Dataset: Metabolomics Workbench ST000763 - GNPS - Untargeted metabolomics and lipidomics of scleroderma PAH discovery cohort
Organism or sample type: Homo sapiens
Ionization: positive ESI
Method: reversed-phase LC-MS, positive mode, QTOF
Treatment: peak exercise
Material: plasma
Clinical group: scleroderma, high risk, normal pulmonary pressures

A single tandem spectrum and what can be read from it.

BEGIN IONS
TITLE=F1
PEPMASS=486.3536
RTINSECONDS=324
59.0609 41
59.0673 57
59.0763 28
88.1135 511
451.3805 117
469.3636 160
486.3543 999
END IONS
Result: Best ion formula, uncertain: C28H49NNaO4+. This ion alone may not settle the call.
